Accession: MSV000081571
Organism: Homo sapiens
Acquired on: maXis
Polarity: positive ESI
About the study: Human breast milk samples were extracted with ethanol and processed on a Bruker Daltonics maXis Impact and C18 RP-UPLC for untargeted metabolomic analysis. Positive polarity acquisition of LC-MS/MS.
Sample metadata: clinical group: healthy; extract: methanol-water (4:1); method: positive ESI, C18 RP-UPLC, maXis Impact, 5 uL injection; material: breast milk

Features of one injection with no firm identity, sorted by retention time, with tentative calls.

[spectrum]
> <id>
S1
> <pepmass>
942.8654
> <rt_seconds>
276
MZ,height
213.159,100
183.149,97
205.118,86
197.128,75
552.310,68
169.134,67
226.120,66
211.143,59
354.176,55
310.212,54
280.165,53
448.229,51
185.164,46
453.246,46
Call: By mass alone: 169.134 C9H17N2O+.

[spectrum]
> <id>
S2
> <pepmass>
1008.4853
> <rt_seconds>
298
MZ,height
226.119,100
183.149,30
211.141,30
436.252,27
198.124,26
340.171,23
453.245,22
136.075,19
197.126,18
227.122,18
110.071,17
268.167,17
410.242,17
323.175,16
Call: By mass alone: 110.071 C5H8N3+. Commonly read as 110.071 (histidine immonium), though other structures fit.

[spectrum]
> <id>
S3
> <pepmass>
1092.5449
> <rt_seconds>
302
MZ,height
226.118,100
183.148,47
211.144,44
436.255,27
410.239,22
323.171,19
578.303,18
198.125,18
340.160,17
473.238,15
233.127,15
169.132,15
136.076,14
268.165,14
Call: By mass alone: 136.076 C8H10NO+.

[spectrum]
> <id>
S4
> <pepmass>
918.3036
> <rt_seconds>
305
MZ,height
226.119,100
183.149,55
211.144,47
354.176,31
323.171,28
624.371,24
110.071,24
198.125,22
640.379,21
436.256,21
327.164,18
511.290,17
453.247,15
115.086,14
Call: By mass alone: 115.086 C5H11N2O+, 110.071 C5H8N3+. Commonly read as 110.071 (histidine immonium), though other structures fit.

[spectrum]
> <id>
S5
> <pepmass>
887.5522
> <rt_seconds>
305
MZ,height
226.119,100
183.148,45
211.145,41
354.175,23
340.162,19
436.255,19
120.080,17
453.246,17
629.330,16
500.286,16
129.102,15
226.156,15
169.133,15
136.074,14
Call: By mass alone: 129.102 C6H13N2O+, 120.080 C8H10N+. Commonly read as 120.080 (phenylalanine immonium), though other structures fit.

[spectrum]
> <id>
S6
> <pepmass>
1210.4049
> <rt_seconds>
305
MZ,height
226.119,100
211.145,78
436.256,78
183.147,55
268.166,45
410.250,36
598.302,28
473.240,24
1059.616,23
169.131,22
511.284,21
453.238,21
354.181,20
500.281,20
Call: Unknown.

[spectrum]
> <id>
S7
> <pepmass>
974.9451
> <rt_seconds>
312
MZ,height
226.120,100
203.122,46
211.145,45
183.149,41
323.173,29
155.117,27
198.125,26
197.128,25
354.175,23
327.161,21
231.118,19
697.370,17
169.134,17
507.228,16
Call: By mass alone: 169.134 C9H17N2O+.
